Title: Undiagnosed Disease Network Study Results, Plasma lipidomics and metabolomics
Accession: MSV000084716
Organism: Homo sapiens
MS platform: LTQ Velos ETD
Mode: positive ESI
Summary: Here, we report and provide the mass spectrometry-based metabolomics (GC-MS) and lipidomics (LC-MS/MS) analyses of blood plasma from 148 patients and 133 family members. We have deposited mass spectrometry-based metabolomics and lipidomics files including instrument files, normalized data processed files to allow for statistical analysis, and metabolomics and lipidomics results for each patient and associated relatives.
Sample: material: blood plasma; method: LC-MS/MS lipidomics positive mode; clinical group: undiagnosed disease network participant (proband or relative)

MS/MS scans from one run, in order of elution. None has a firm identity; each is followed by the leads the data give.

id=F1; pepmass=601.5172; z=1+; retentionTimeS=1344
95.085|17.8 = C7H11+
97.101|6.2 = C7H13+
109.101|13.6 = C8H13+
121.101|10.1 = C9H13+
123.117|8.5 = C9H15+
135.117|9.2 = C10H15+
137.132|5.2 = C10H17+
149.132|6.2 = C11H17+
163.148|4.3 = C12H19+
263.237|12.5 = C18H31O+
265.252|6.6 = C18H33O+
527.482|9.3 = C36H63O2+
545.493|15.1 = C36H65O3+
601.519|100.0 = precursor
Assignment: Tentative composition C39H69O4+.

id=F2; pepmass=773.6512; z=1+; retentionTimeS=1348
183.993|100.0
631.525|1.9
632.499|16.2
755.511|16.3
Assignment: Tentative composition C44H90N2O6P+.

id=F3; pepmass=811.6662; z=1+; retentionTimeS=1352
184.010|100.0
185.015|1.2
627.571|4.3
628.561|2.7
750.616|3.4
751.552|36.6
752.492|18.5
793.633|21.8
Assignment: Tentative composition C47H92N2O6P+. A better scan would help confirm this.

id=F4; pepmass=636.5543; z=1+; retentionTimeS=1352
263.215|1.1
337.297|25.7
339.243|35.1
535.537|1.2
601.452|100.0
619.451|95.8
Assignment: Tentative composition C39H74NO5+. A better scan would help confirm this. Much of the strong signal is not assigned to this ion.

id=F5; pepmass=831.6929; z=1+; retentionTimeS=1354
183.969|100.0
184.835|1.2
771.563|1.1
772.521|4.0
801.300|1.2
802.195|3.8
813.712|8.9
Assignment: Tentative composition C47H96N2O7P+. A better scan would help confirm this.

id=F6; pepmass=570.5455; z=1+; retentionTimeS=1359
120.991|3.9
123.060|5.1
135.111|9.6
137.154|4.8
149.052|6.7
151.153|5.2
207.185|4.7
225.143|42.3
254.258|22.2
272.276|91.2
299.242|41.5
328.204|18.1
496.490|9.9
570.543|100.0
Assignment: Tentative composition C35H72NO4+. A better scan would help confirm this. Much of the strong signal is not assigned to this ion.

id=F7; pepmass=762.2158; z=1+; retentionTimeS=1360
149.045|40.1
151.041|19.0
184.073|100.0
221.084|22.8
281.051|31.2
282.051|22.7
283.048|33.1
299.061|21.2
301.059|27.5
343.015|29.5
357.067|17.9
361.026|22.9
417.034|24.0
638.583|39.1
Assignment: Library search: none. No formula scored well. By mass alone: 149.045 C5H9O5+.

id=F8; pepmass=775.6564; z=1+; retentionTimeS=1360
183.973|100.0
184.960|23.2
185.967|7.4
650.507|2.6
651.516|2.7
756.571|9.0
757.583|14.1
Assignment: Tentative composition C44H90N2O6P+. The selected precursor is its M+2 isotope peak.

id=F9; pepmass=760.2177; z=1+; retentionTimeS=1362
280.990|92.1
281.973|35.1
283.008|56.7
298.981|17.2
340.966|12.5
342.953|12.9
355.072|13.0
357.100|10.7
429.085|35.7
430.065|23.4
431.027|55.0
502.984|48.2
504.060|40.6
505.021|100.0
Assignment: Reads as siloxane background ion. A better scan would help confirm this.

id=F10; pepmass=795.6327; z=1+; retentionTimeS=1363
146.982|12.6 = C2H5NaO4P+
572.576|2.5
590.588|2.2
612.569|100.0
613.581|1.5
736.561|48.1 = C41H80NNaO6P+
795.634|4.2 = precursor
Assignment: Likely formula C44H89N2O6P ([M+Na]+, ion C44H89N2NaO6P+). Likely class: Sphingolipids.

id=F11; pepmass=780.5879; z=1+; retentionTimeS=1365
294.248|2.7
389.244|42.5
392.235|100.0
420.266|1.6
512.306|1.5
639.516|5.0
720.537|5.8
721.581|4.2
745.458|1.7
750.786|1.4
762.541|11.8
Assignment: Tentative composition C45H83NO7P+.

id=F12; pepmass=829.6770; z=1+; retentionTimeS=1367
183.993|100.0 = C7H5O4P+•
184.803|1.9
705.585|2.9
769.631|2.2
770.573|2.3
771.444|1.3
786.650|1.7
799.506|1.0
800.407|2.2
811.592|38.6
Assignment: Tentative composition C47H94N2O7P+. A better scan would help confirm this.

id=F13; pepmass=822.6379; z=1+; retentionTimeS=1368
125.000|2.9
146.982|11.3
184.073|85.4 = C5H15NO4P+
526.326|1.1
599.594|2.3
617.605|2.3
638.584|17.8
639.586|100.0 = C47H75+
762.576|5.5 = C45H81NO6P+
763.580|39.9
Assignment: A weak lead: PC O-40:5, C48H88NO7P, [M+H]+.

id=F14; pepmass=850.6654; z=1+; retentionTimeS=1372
184.027|100.0 = C8H9O3P+•
184.798|1.9
564.482|3.0
667.719|1.6
790.599|3.4
791.646|3.0
850.656|31.0
Assignment: Ion formula C50H93NO7P+; adduct and structure open. A better scan would help confirm this.

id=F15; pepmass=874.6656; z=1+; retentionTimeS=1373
184.000|38.4 = C3H7NO6P+
526.333|10.2
542.334|2.1
588.537|2.8
601.365|1.6
690.595|2.7
691.608|2.2
793.583|1.7
794.577|1.6
813.724|9.3
814.625|100.0 = C50H87O6P+•
815.596|57.8 = C49H84O7P+
823.636|1.3
856.721|2.1
Assignment: Likely formula C52H92NO7P ([M+H]+, ion C52H93NO7P+). A better scan would help confirm this.
